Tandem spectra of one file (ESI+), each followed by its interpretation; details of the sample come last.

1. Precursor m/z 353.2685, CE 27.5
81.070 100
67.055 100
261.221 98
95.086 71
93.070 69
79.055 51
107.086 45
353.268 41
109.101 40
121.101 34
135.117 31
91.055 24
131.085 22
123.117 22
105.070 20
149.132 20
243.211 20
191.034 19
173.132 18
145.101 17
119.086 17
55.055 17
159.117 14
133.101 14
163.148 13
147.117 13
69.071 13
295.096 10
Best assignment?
Tentatively the lipid MG 18:3 (C21H36O4, [M+H]+).
Fragment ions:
353.268 = C21H37O4+ precursor
261.221 = C18H29O+ (C3H8O3 lost)
243.211 = C18H27+
173.132 = C13H17+
163.148 = C12H19+
159.117 = C12H15+
149.132 = C11H17+
147.117 = C11H15+
145.101 = C11H13+
135.117 = C10H15+
133.101 = C10H13+
131.085 = C10H11+
123.117 = C9H15+
121.101 = C9H13+
119.086 = C9H11+
109.101 = C8H13+
107.086 = C8H11+
105.070 = C8H9+
95.086 = C7H11+
93.070 = C7H9+
91.055 = C7H7+
81.070 = C6H9+
79.055 = C6H7+
69.071 = C5H9+
67.055 = C5H7+
55.055 = C4H7+

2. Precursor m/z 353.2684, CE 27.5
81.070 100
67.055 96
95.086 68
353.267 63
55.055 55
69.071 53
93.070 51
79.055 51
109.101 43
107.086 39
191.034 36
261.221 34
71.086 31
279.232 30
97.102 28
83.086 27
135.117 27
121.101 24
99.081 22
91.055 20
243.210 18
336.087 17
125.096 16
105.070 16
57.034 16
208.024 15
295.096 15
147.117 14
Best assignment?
Fragments with one fitting formula: 147.117 C11H15+, 135.117 C10H15+, 125.096 C8H13O+, 121.101 C9H13+, 109.101 C8H13+, 107.086 C8H11+, 105.070 C8H9+, 99.081 C6H11O+, 97.102 C7H13+, 95.086 C7H11+, 93.070 C7H9+, 91.055 C7H7+, 83.086 C6H11+, 81.070 C6H9+, 79.055 C6H7+, 71.086 C5H11+. Often a marker: 91.055 (benzyl or tropylium); isomers are possible.

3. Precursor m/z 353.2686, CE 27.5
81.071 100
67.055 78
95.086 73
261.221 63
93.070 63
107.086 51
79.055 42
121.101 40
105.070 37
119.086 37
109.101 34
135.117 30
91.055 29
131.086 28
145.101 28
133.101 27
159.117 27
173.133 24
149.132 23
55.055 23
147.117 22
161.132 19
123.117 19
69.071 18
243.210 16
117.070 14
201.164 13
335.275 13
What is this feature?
Tentatively the lipid MG 18:3 (C21H36O4, [M+H]+).
Fragment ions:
261.221 = C18H29O+ (C3H8O3 lost)
173.133 = C13H17+
161.132 = C12H17+
159.117 = C12H15+
149.132 = C11H17+
147.117 = C11H15+
145.101 = C11H13+
135.117 = C10H15+
133.101 = C10H13+
131.086 = C10H11+
123.117 = C9H15+
121.101 = C9H13+
119.086 = C9H11+
117.070 = C9H9+
109.101 = C8H13+
107.086 = C8H11+
105.070 = C8H9+
95.086 = C7H11+
93.070 = C7H9+
91.055 = C7H7+
81.071 = C6H9+
79.055 = C6H7+
69.071 = C5H9+
67.055 = C5H7+
55.055 = C4H7+

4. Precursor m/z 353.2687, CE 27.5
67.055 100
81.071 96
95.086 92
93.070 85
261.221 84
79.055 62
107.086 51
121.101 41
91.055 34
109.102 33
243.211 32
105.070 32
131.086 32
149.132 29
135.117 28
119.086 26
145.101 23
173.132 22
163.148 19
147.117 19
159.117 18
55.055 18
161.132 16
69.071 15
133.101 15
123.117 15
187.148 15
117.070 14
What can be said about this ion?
Tentatively the lipid MG 18:3 (C21H36O4, [M+H]+).
Fragment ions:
261.221 = C18H29O+ (C3H8O3 lost)
243.211 = C18H27+
187.148 = C14H19+
173.132 = C13H17+
163.148 = C12H19+
161.132 = C12H17+
159.117 = C12H15+
149.132 = C11H17+
147.117 = C11H15+
145.101 = C11H13+
135.117 = C10H15+
133.101 = C10H13+
131.086 = C10H11+
123.117 = C9H15+
121.101 = C9H13+
119.086 = C9H11+
117.070 = C9H9+
109.102 = C8H13+
107.086 = C8H11+
105.070 = C8H9+
95.086 = C7H11+
93.070 = C7H9+
91.055 = C7H7+
81.071 = C6H9+
79.055 = C6H7+
69.071 = C5H9+
67.055 = C5H7+
55.055 = C4H7+

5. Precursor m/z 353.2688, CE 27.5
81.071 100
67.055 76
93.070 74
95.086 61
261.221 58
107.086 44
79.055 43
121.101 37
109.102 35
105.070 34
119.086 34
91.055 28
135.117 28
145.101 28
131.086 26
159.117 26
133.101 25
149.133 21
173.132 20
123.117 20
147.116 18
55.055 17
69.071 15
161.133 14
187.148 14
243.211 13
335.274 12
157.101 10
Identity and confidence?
Tentatively the lipid MG 18:3 (C21H36O4, [M+H]+).
Fragment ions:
261.221 = C18H29O+ (C3H8O3 lost)
243.211 = C18H27+
187.148 = C14H19+
173.132 = C13H17+
161.133 = C12H17+
159.117 = C12H15+
157.101 = C12H13+
149.133 = C11H17+
147.116 = C11H15+
145.101 = C11H13+
135.117 = C10H15+
133.101 = C10H13+
131.086 = C10H11+
123.117 = C9H15+
121.101 = C9H13+
119.086 = C9H11+
109.102 = C8H13+
107.086 = C8H11+
105.070 = C8H9+
95.086 = C7H11+
93.070 = C7H9+
91.055 = C7H7+
81.071 = C6H9+
79.055 = C6H7+
69.071 = C5H9+
67.055 = C5H7+
55.055 = C4H7+

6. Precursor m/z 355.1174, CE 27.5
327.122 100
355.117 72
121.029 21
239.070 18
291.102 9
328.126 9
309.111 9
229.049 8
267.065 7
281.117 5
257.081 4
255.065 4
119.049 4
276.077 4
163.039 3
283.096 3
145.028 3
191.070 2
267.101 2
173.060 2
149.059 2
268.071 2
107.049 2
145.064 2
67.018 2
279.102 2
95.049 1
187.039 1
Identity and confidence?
Likely formula C20H18O6 ([M+H]+, ion C20H19O6+).
Fragment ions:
355.117 = C20H19O6+ precursor
327.122 = C19H19O5+ (CO lost)
309.111 = C19H17O4+ (CH2O2 lost)
291.102 = C19H15O3+ (CH2O2 + H2O lost)
281.117 = C18H17O3+ (C2H2O3 lost)
267.065 = C16H11O4+ (C4H8O2 lost)
257.081 = C15H13O4+ (C5H6O2 lost)
255.065 = C15H11O4+
239.070 = C15H11O3+
229.049 = C13H9O4+
121.029 = C7H5O2+
119.049 = C8H7O+

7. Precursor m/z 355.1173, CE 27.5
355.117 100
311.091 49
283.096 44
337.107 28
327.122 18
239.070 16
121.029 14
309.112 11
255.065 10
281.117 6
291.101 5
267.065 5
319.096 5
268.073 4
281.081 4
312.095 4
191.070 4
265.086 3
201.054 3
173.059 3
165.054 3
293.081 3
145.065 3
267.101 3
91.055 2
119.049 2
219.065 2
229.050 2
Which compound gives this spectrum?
Likely formula C20H18O6 ([M+H]+, ion C20H19O6+).
Fragment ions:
355.117 = C20H19O6+ precursor
337.107 = C20H17O5+ (H2O lost)
327.122 = C19H19O5+ (CO lost)
319.096 = C20H15O4+ (2 H2O lost)
311.091 = C18H15O5+ (C2H4O lost)
309.112 = C19H17O4+ (CH2O2 lost)
293.081 = C18H13O4+ (C2H6O2 lost)
291.101 = C19H15O3+ (CH2O2 + H2O lost)
283.096 = C17H15O4+ (C3H4O2 lost)
281.117 = C18H17O3+ (C2H2O3 lost)
281.081 = C17H13O4+ (C3H6O2 lost)
267.065 = C16H11O4+ (C4H8O2 lost)
265.086 = C17H13O3+ (C3H6O3 lost)
255.065 = C15H11O4+
239.070 = C15H11O3+
229.050 = C13H9O4+
219.065 = C12H11O4+
191.070 = C11H11O3+
173.059 = C11H9O2+
165.054 = C9H9O3+
145.065 = C10H9O+
121.029 = C7H5O2+
119.049 = C8H7O+
91.055 = C7H7+

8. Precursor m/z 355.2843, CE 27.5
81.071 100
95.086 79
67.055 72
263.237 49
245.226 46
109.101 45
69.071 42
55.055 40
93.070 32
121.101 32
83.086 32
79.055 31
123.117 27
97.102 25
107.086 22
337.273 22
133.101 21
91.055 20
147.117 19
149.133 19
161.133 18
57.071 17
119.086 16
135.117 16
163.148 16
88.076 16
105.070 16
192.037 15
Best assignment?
Neutral losses: H2O to 337.273. Fragments with one fitting formula: 163.148 C12H19+, 149.133 C11H17+, 147.117 C11H15+, 135.117 C10H15+, 133.101 C10H13+, 123.117 C9H15+, 121.101 C9H13+, 119.086 C9H11+, 109.101 C8H13+, 107.086 C8H11+, 105.070 C8H9+, 97.102 C7H13+, 95.086 C7H11+, 93.070 C7H9+, 91.055 C7H7+, 88.076 C4H10NO+, 83.086 C6H11+, 81.071 C6H9+, 79.055 C6H7+. Often a marker: 91.055 (benzyl or tropylium); isomers are possible.

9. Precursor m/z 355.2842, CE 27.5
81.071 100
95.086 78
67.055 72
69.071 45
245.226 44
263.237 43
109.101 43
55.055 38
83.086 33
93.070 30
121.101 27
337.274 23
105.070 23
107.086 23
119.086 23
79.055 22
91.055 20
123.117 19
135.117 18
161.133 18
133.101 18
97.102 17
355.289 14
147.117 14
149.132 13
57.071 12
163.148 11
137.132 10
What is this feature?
Composition C21H39O4+; not identified further.
Fragment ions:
355.289 = C21H39O4+ precursor
337.274 = C21H37O3+ (H2O lost)
263.237 = C18H31O+ (C3H8O3 lost)
245.226 = C18H29+
163.148 = C12H19+
161.133 = C12H17+
149.132 = C11H17+
147.117 = C11H15+
137.132 = C10H17+
135.117 = C10H15+
133.101 = C10H13+
123.117 = C9H15+
121.101 = C9H13+
119.086 = C9H11+
109.101 = C8H13+
107.086 = C8H11+
105.070 = C8H9+
97.102 = C7H13+
95.086 = C7H11+
93.070 = C7H9+
91.055 = C7H7+
83.086 = C6H11+
81.071 = C6H9+
79.055 = C6H7+
69.071 = C5H9+
67.055 = C5H7+
57.071 = C4H9+
55.055 = C4H7+

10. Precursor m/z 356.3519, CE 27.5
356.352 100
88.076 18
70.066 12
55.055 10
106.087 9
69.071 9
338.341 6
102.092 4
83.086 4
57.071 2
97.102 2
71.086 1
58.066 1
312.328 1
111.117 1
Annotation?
[M+H]+ of C22H45NO2; probably n-oleyldiethanolamine, CCCCCCCCC=CCCCCCCCCN(CCO)CCO or a near isomer.
Structure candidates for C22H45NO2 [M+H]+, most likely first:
n-oleyldiethanolamine, CCCCCCCCC=CCCCCCCCCN(CCO)CCO, p=0.72
something else, p=0.28
Fragment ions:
356.352 = C22H46NO2+ precursor
338.341 = C22H44NO+ (H2O lost)
106.087 = C4H12NO2+
102.092 = C5H12NO+
97.102 = C7H13+
88.076 = C4H10NO+
83.086 = C6H11+
71.086 = C5H11+
70.066 = C4H8N+
69.071 = C5H9+
57.071 = C4H9+
55.055 = C4H7+

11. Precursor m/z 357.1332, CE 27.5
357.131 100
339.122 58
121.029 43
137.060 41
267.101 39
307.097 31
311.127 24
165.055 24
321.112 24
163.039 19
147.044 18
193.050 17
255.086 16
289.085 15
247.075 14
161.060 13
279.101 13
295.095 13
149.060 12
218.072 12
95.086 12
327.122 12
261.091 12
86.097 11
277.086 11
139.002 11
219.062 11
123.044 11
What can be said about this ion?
Neutral losses: CH2O to 327.122, 2 H2O to 321.112. Fragments with one fitting formula: 123.044 C7H7O2+, 95.086 C7H11+, 86.097 C5H12N+. Often a marker: 86.097 (leucine or isoleucine immonium); isomers are possible. Candidate ion formulas, none certain: C12H25N2O8S+ (100% of fragment height).

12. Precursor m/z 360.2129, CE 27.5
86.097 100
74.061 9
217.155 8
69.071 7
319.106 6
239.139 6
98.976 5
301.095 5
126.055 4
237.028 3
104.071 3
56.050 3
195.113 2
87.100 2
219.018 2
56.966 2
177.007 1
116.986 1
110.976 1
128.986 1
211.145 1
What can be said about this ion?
Likely formula C16H29N3O6 ([M+H]+, ion C16H30N3O6+).
Structure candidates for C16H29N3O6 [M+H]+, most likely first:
Leu-Asp-Ile, CCC(C)C(NC(=O)C(CC(=O)O)NC(=O)C(N)CC(C)C)C(=O)O, p=0.35
Leu-Ile-Asp, CCC(C)C(NC(=O)C(N)CC(C)C)C(=O)NC(CC(=O)O)C(=O)O, p=0.13
Ile-Asp-Ile, CCC(C)C(N)C(=O)NC(CC(=O)O)C(=O)NC(C(=O)O)C(C)CC, p=0.08
Ile-Ile-Asp, CCC(C)C(N)C(=O)NC(C(=O)NC(CC(=O)O)C(=O)O)C(C)CC, p=0.07
Leu-Leu-Asp, CC(C)CC(N)C(=O)NC(CC(C)C)C(=O)NC(CC(=O)O)C(=O)O, p=0.06
something else, p=0.31
Fragment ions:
239.139 = C12H19N2O3+
217.155 = C10H21N2O3+
126.055 = C6H8NO2+
86.097 = C5H12N+
74.061 = C3H8NO+
69.071 = C5H9+

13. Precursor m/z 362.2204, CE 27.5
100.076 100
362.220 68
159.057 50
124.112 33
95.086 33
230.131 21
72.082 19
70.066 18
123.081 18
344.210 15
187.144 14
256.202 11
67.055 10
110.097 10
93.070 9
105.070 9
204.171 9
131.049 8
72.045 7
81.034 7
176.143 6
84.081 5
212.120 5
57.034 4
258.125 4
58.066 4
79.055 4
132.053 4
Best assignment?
Neutral losses: H2O to 344.210. Fragments with one fitting formula: 124.112 C8H14N+, 123.081 C8H11O+, 110.097 C7H12N+, 105.070 C8H9+, 100.076 C5H10NO+, 95.086 C7H11+, 93.070 C7H9+, 84.081 C5H10N+, 81.034 C5H5O+. Candidate ion formulas, none certain: C17H33ClN3O3+ (83% of fragment height).

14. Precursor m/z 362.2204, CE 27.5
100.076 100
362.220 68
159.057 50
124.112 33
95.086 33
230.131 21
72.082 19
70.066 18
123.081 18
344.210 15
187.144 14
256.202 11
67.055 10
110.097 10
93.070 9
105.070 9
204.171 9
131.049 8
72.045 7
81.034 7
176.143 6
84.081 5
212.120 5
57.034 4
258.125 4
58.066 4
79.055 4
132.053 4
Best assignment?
Neutral losses: H2O to 344.210. Fragments with one fitting formula: 124.112 C8H14N+, 123.081 C8H11O+, 110.097 C7H12N+, 105.070 C8H9+, 100.076 C5H10NO+, 95.086 C7H11+, 93.070 C7H9+, 84.081 C5H10N+, 81.034 C5H5O+. Candidate ion formulas, none certain: C17H33ClN3O3+ (83% of fragment height).

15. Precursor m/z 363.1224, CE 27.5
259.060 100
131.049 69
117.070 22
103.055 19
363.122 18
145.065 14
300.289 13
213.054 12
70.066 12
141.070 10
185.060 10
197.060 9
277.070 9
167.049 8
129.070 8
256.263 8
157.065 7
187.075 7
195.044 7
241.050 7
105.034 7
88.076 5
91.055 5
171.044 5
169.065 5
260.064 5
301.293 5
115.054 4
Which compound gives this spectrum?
Fragments with one fitting formula: 141.070 C11H9+, 129.070 C10H9+, 117.070 C9H9+, 103.055 C8H7+, 91.055 C7H7+, 88.076 C4H10NO+. Candidate ion formulas, none certain: C14H23N2O7S+ (83% of fragment height).

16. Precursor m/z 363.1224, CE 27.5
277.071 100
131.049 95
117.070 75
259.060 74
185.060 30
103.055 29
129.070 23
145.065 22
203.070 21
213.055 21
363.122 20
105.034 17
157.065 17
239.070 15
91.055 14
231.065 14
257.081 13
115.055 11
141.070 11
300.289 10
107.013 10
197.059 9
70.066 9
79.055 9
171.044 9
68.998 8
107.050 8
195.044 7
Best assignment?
Likely formula C22H18O5 ([M+H]+, ion C22H19O5+).
Fragment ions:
363.122 = C22H19O5+ precursor
259.060 = C14H11O5+
257.081 = C15H13O4+
231.065 = C13H11O4+
213.055 = C13H9O3+
203.070 = C12H11O3+
197.059 = C13H9O2+
195.044 = C13H7O2+
185.060 = C12H9O2+
171.044 = C11H7O2+
157.065 = C11H9O+
145.065 = C10H9O+
141.070 = C11H9+
131.049 = C9H7O+
129.070 = C10H9+
117.070 = C9H9+
115.055 = C9H7+
107.050 = C7H7O+
105.034 = C7H5O+
103.055 = C8H7+
91.055 = C7H7+
79.055 = C6H7+
68.998 = C3HO2+

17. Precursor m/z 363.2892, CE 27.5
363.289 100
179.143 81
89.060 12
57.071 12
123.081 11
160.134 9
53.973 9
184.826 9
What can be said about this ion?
Fragments with one fitting formula: 123.081 C8H11O+, 89.060 C4H9O2+. Often a marker: 89.060 (polyethylene glycol unit); isomers are possible.

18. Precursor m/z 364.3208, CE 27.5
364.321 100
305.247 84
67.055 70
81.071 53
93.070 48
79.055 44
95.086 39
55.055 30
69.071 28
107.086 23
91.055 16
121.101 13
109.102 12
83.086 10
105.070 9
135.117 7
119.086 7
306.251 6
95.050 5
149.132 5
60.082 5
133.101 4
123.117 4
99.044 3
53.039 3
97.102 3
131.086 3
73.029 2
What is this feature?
Likely formula C23H42NO2 ([M]+, ion C23H42NO2+). Likely class: Organonitrogen compounds.
Fragment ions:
364.321 = C23H42NO2+ precursor
305.247 = C20H33O2+ (C3H9N lost)
149.132 = C11H17+
135.117 = C10H15+
133.101 = C10H13+
123.117 = C9H15+
121.101 = C9H13+
119.086 = C9H11+
109.102 = C8H13+
107.086 = C8H11+
105.070 = C8H9+
99.044 = C5H7O2+
95.086 = C7H11+
95.050 = C6H7O+
93.070 = C7H9+
91.055 = C7H7+
83.086 = C6H11+
81.071 = C6H9+
79.055 = C6H7+
69.071 = C5H9+
67.055 = C5H7+
60.082 = C3H10N+
55.055 = C4H7+

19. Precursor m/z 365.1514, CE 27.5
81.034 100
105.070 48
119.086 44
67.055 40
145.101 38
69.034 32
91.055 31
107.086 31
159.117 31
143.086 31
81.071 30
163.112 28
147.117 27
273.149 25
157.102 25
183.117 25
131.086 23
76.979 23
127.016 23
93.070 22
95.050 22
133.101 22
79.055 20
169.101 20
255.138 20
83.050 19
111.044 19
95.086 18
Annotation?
Ion formula probably C19H26O5P+.
Fragment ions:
255.138 = C17H19O2+
183.117 = C14H15+
169.101 = C13H13+
163.112 = C11H15O+
159.117 = C12H15+
157.102 = C12H13+
147.117 = C11H15+
145.101 = C11H13+
143.086 = C11H11+
133.101 = C10H13+
131.086 = C10H11+
127.016 = C2H8O4P+
119.086 = C9H11+
111.044 = C6H7O2+
107.086 = C8H11+
105.070 = C8H9+
95.086 = C7H11+
95.050 = C6H7O+
93.070 = C7H9+
91.055 = C7H7+
83.050 = C5H7O+
81.071 = C6H9+
81.034 = C5H5O+
79.055 = C6H7+
69.034 = C4H5O+
67.055 = C5H7+

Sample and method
Species named by the depositors: Scutellaria barbata
Instrument: Q Exactive
Project: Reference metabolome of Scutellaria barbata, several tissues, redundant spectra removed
